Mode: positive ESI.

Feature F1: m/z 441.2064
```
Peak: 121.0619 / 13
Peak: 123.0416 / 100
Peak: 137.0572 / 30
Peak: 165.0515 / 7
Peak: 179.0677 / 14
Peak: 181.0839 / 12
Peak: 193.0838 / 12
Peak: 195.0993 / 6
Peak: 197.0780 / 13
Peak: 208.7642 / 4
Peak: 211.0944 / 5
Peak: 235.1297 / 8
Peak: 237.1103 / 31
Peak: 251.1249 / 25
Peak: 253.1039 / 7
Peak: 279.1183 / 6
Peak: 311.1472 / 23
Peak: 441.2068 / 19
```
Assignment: Reads as magnesium adduct ion (MgC17H34N2O8Na+). (p = 0.56). tR 7.7 min.

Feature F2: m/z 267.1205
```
Peak: 95.0856 / 5 "C7H11+"
Peak: 97.0647 / 4 "C6H9O+"
Peak: 107.0858 / 4 "C8H11+"
Peak: 109.1009 / 5 "C8H13+"
Peak: 123.0415 / 10 "C5H8NaO2+"
Peak: 123.0802 / 10 "C8H11O+"
Peak: 125.0206 / 6 "C4H6NaO3+"
Peak: 137.0568 / 7 "C6H10NaO2+"
Peak: 169.0859 / 7 "C9H13O3+ (loss of C3H7NaO2)"
Peak: 179.0680 / 7 "C8H12NaO3+ (loss of C4H8O2)"
Peak: 179.1042 / 6 "C9H16NaO2+ (loss of C3H4O3)"
Peak: 181.0832 / 4 "C8H14NaO3+ (loss of C4H6O2)"
Peak: 193.0839 / 12 "C9H14NaO3+ (loss of C3H6O2)"
Peak: 209.0785 / 37 "C9H14NaO4+ (loss of C3H6O)"
Peak: 209.1155 / 5 "C10H18NaO3+ (loss of C2H2O2)"
Peak: 221.1152 / 5 "C11H18NaO3+ (loss of CH2O2)"
Peak: 249.1853 / 5
Peak: 267.1202 / 100 "precursor"
```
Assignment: C12H20NaO5+; most likely C12H20O5 as [M+Na]+. No structure assigned. (p = 0.84). tR 7.7 min.

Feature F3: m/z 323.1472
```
Peak: 123.0414 / 11 "C5H8NaO2+"
Peak: 123.0796 / 3 "C8H11O+"
Peak: 137.0568 / 4 "C6H10NaO2+"
Peak: 177.0888 / 3 "C9H14NaO2+"
Peak: 179.0670 / 2 "C8H12NaO3+"
Peak: 193.0835 / 8 "C9H14NaO3+"
Peak: 205.0841 / 3 "C10H14NaO3+"
Peak: 209.0780 / 8 "C9H14NaO4+"
Peak: 219.0997 / 3 "C11H16NaO3+"
Peak: 222.0223 / 3
Peak: 223.0954 / 3
Peak: 235.1306 / 13 "C12H20NaO3+ (loss of C3H4O3)"
Peak: 237.1092 / 3 "C11H18NaO4+ (loss of C4H6O2)"
Peak: 263.1243 / 2
Peak: 265.1048 / 19 "C12H18NaO5+ (loss of C3H6O)"
Peak: 277.1422 / 3 "C14H22NaO4+ (loss of CH2O2)"
Peak: 316.0169 / 2
Peak: 323.1467 / 100 "precursor"
```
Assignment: C15H24NaO6+; most likely C15H24O6 as [M+Na]+. No structure assigned. (p = 0.87). tR 7.7 min.

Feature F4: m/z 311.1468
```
Peak: 97.0651 / 6 "C6H9O+"
Peak: 99.0441 / 7 "C5H7O2+"
Peak: 121.0625 / 10 "C6H10NaO+"
Peak: 123.0416 / 65 "C5H8NaO2+"
Peak: 123.0804 / 10 "C8H11O+"
Peak: 125.0208 / 9 "C4H6NaO3+"
Peak: 137.0577 / 18 "C6H10NaO2+"
Peak: 142.0474 / 6
Peak: 179.0677 / 18 "C8H12NaO3+"
Peak: 181.0836 / 37 "C8H14NaO3+"
Peak: 193.0832 / 14 "C9H14NaO3+"
Peak: 195.0989 / 6 "C9H16NaO3+"
Peak: 209.1174 / 23 "C12H17O3+"
Peak: 237.1102 / 76 "C11H18NaO4+ (loss of C3H6O2)"
Peak: 253.1050 / 7 "C11H18NaO5+ (loss of C3H6O)"
Peak: 253.1409 / 5 "C12H22NaO4+ (loss of C2H2O2)"
Peak: 293.1735 / 5
Peak: 311.1462 / 100 "precursor"
```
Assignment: C14H24NaO6+; most likely C14H24O6 as [M+Na]+. No structure assigned. (p = 0.84). tR 7.7 min.

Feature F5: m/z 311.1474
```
Peak: 80.0232 / 4
Peak: 90.9767 / 5
Peak: 121.0622 / 5 "C6H10NaO+"
Peak: 123.0416 / 65 "C5H8NaO2+"
Peak: 123.0804 / 8 "C8H11O+"
Peak: 125.0210 / 5 "C4H6NaO3+"
Peak: 137.0571 / 21 "C6H10NaO2+"
Peak: 179.0674 / 15 "C8H12NaO3+"
Peak: 181.0833 / 36 "C8H14NaO3+"
Peak: 193.0835 / 17 "C9H14NaO3+"
Peak: 195.0998 / 7 "C9H16NaO3+"
Peak: 209.1176 / 7 "C12H17O3+"
Peak: 223.0936 / 6 "C10H16NaO4+ (loss of C4H8O2)"
Peak: 237.1097 / 65 "C11H18NaO4+ (loss of C3H6O2)"
Peak: 251.1270 / 4 "C14H19O4+ (loss of H5NaO2)"
Peak: 253.1047 / 8 "C11H18NaO5+ (loss of C3H6O)"
Peak: 253.1405 / 9 "C12H22NaO4+ (loss of C2H2O2)"
Peak: 311.1462 / 100 "precursor"
```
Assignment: C14H24NaO6+; most likely C14H24O6 as [M+Na]+. No structure assigned. (p = 0.86). tR 7.7 min.

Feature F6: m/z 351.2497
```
Peak: 88.0758 / 11 "C4H10NO+"
Peak: 90.0550 / 7 "C3H8NO2+"
Peak: 118.0862 / 3
Peak: 119.0942 / 11
Peak: 122.0812 / 22 "C4H12NO3+"
Peak: 123.0417 / 7
Peak: 146.1176 / 13 "C7H16NO2+"
Peak: 183.1744 / 4
Peak: 192.1230 / 100 "C8H18NO4+"
Peak: 237.1097 / 3
Peak: 293.1356 / 11
```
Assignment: Ion formula probably C16H35N2O6+. (p = 0.51). tR 7.6 min.

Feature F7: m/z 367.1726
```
Peak: 121.0626 / 30 "C6H10NaO+"
Peak: 123.0416 / 100 "C5H8NaO2+"
Peak: 137.0572 / 62 "C6H10NaO2+"
Peak: 163.0730 / 6 "C8H12NaO2+"
Peak: 164.0808 / 8
Peak: 165.0519 / 7 "C7H10NaO3+"
Peak: 177.0891 / 7 "C9H14NaO2+"
Peak: 179.0672 / 23 "C8H12NaO3+"
Peak: 181.0836 / 7 "C8H14NaO3+"
Peak: 193.0833 / 12 "C9H14NaO3+"
Peak: 195.0990 / 6 "C9H16NaO3+"
Peak: 209.0781 / 6 "C9H14NaO4+"
Peak: 235.0943 / 6 "C11H16NaO4+"
Peak: 237.1097 / 75 "C11H18NaO4+"
Peak: 293.1357 / 11 "C14H22NaO5+ (loss of C3H6O2)"
Peak: 309.1324 / 8
Peak: 309.1651 / 7
Peak: 367.1723 / 65 "precursor"
```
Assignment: C17H28NaO7+; most likely C17H28O7 as [M+Na]+. No structure assigned. (p = 0.83). tR 7.7 min.

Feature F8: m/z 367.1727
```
Peak: 91.8661 / 6
Peak: 121.0620 / 23 "C6H10NaO+"
Peak: 123.0415 / 100 "C5H8NaO2+"
Peak: 123.0809 / 5 "C8H11O+"
Peak: 137.0573 / 55 "C6H10NaO2+"
Peak: 164.0813 / 8
Peak: 165.0523 / 11 "C7H10NaO3+"
Peak: 177.0882 / 10 "C9H14NaO2+"
Peak: 179.0677 / 25 "C8H12NaO3+"
Peak: 193.0835 / 12 "C9H14NaO3+"
Peak: 209.0785 / 6 "C9H14NaO4+"
Peak: 237.1095 / 76 "C11H18NaO4+"
Peak: 260.7415 / 5
Peak: 293.1357 / 9 "C14H22NaO5+ (loss of C3H6O2)"
Peak: 309.1315 / 6 "C14H22NaO6+ (loss of C3H6O)"
Peak: 309.1678 / 9 "C15H26NaO5+ (loss of C2H2O2)"
Peak: 350.2824 / 5
Peak: 367.1715 / 50 "precursor"
```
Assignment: C17H28NaO7+; most likely C17H28O7 as [M+Na]+. No structure assigned. (p = 0.82). tR 7.8 min.

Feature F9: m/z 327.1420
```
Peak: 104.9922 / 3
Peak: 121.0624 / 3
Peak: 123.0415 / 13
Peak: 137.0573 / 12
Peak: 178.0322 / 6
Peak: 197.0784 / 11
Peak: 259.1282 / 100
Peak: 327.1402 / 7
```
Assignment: Ion formula probably C14H24NaO7+. This scan alone may not settle the call. tR 7.6 min.

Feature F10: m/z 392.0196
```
Peak: 97.0648 / 9 "C6H9O+"
Peak: 99.0442 / 7 "C5H7O2+"
Peak: 115.0755 / 5
Peak: 149.0233 / 7 "C8H5O3+"
Peak: 150.0265 / 4
Peak: 168.9892 / 12 "C6H5N2S2+"
Peak: 178.0321 / 33 "C9H8NOS+"
Peak: 185.9501 / 75
Peak: 195.0039 / 9 "C8H7N2S2+"
Peak: 226.9766 / 44 "C8H7N2S3+"
Peak: 228.9923 / 40 "C8H9N2S3+"
Peak: 258.9994 / 91 "C12H7N2OS2+"
Peak: 272.9818 / 50 "C9H9N2O2S3+"
Peak: 304.9516 / 4
Peak: 304.9872 / 100 "C13H9N2OS3+ (loss of C3H5NO2)"
Peak: 314.0415 / 12 "C15H12N3OS2+ (loss of CH2O2S)"
Peak: 348.0293 / 70 "C15H14N3OS3+ (loss of CO2)"
Peak: 392.0186 / 27 "precursor"
```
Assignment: Ion formula probably C16H14N3O3S3+. (p = 0.58). tR 7.7 min.
Chance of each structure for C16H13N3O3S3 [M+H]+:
  O=C(O)C1CSC(c2csc(C3CSC(c4ccccc4O)=N3)n2)=N1 (in silico), p=18%
  none of these, p=82%

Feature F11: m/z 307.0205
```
Peak: 86.9899 / 5 "C3H3OS+"
Peak: 105.0006 / 3 "C3H5O2S+"
Peak: 141.9778 / 4 "C5H4NS2+"
Peak: 187.9836 / 5 "C6H6NO2S2+"
Peak: 203.0273 / 29 "C10H7N2OS+"
Peak: 219.9886 / 67 "C10H6NOS2+ (loss of C3H5NO2)"
Peak: 229.0429 / 6 "C12H9N2OS+ (loss of CH2O2S)"
Peak: 247.1673 / 4
Peak: 249.1096 / 5
Peak: 260.9885 / 3
Peak: 261.0152 / 46 "C12H9N2OS2+ (loss of CH2O2)"
Peak: 263.0302 / 4 "C12H11N2OS2+ (loss of CO2)"
Peak: 307.0207 / 100 "precursor"
```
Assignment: Tentatively O=C(O)C1CSC(c2csc(-c3ccccc3O)n2)=N1 (C13H10N2O3S2, [M+H]+). (p = 0.54). tR 7.6 min.
Chance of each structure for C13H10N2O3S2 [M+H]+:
  O=C(O)C1CSC(c2csc(-c3ccccc3O)n2)=N1, p=54%
  C=COc1ccc2nc(C3=NC(C(=O)O)CS3)sc2c1, p=6%
  O=C(O)C1CSC(C=Cc2nc3ccc(O)cc3s2)=N1, p=3%
  none of these, p=37%

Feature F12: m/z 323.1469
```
Peak: 97.0647 / 2 "C6H9O+"
Peak: 123.0415 / 12 "C5H8NaO2+"
Peak: 125.0203 / 3 "C4H6NaO3+"
Peak: 137.0576 / 6 "C6H10NaO2+"
Peak: 163.0740 / 3 "C8H12NaO2+"
Peak: 177.0890 / 5 "C9H14NaO2+"
Peak: 179.0681 / 3 "C8H12NaO3+"
Peak: 193.0846 / 10
Peak: 209.0785 / 7 "C9H14NaO4+"
Peak: 219.0999 / 3 "C11H16NaO3+"
Peak: 223.0939 / 2 "C10H16NaO4+"
Peak: 235.1308 / 15 "C12H20NaO3+ (loss of C3H4O3)"
Peak: 237.1102 / 5 "C11H18NaO4+ (loss of C4H6O2)"
Peak: 249.1082 / 3
Peak: 263.1253 / 3 "C13H20NaO4+ (loss of C2H4O2)"
Peak: 265.1049 / 32 "C12H18NaO5+ (loss of C3H6O)"
Peak: 277.1418 / 4 "C14H22NaO4+ (loss of CH2O2)"
Peak: 323.1468 / 100 "precursor"
```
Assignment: C15H24NaO6+; most likely C15H24O6 as [M+Na]+. No structure assigned. (p = 0.89). tR 7.7 min.

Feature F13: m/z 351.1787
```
Peak: 90.9766 / 8
Peak: 123.0413 / 22 "C5H8NaO2+"
Peak: 142.0477 / 5
Peak: 177.0883 / 6 "C9H14NaO2+"
Peak: 179.0682 / 14 "C8H12NaO3+"
Peak: 181.0834 / 6 "C8H14NaO3+"
Peak: 193.0836 / 9 "C9H14NaO3+"
Peak: 197.0782 / 6 "C8H14NaO4+"
Peak: 233.1145 / 6 "C12H18NaO3+"
Peak: 235.0944 / 13 "C11H16NaO4+"
Peak: 237.1096 / 17 "C11H18NaO4+"
Peak: 247.9087 / 4
Peak: 277.1409 / 11 "C14H22NaO4+ (loss of C3H6O2)"
Peak: 291.1569 / 6 "C15H24NaO4+ (loss of C2H4O2)"
Peak: 293.1357 / 53 "C14H22NaO5+ (loss of C3H6O)"
Peak: 310.2342 / 10
Peak: 351.1780 / 100 "precursor"
```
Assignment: C17H28NaO6+; most likely C17H28O6 as [M+Na]+. No structure assigned. (p = 0.84). tR 7.7 min.

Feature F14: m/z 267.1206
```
Peak: 93.0701 / 4 "C7H9+"
Peak: 97.0647 / 5 "C6H9O+"
Peak: 109.0650 / 8 "C7H9O+"
Peak: 109.1012 / 4 "C8H13+"
Peak: 123.0415 / 12 "C5H8NaO2+"
Peak: 123.0802 / 11 "C8H11O+"
Peak: 137.0570 / 6 "C6H10NaO2+"
Peak: 165.1141 / 3
Peak: 169.0480 / 6 "C6H10NaO4+ (loss of C6H10O)"
Peak: 169.0858 / 7 "C9H13O3+ (loss of C3H7NaO2)"
Peak: 174.1259 / 4
Peak: 179.0684 / 5 "C8H12NaO3+ (loss of C4H8O2)"
Peak: 179.1041 / 7 "C9H16NaO2+ (loss of C3H4O3)"
Peak: 193.0833 / 9 "C9H14NaO3+ (loss of C3H6O2)"
Peak: 209.0786 / 27 "C9H14NaO4+ (loss of C3H6O)"
Peak: 249.1852 / 7
Peak: 267.1202 / 100 "precursor"
```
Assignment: C12H20NaO5+; most likely C12H20O5 as [M+Na]+. No structure assigned. (p = 0.83). tR 7.6 min.

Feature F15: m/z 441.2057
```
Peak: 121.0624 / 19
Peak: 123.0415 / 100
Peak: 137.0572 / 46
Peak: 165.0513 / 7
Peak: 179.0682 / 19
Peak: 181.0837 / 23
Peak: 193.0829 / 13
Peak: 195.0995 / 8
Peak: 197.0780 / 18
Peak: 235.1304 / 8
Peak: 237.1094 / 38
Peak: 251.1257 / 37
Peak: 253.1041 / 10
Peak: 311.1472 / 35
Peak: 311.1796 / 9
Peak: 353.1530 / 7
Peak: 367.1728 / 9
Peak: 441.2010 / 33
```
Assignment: Reads as magnesium adduct ion (MgC17H34N2O8Na+). (p = 0.56). tR 7.8 min.

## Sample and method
Organism: Escherichia coli
Mass spectrometer: Q Exactive
Preparation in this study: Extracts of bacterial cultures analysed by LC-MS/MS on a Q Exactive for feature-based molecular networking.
Sample metadata: strain: Nissle
Dataset: LC-MS viewer Example Data E. coli Nissel
Keywords: LC-MS viewer, Feature-based Molecular Networking, Metabolomics, Test Data, KO Mutant, E. coli Nissel
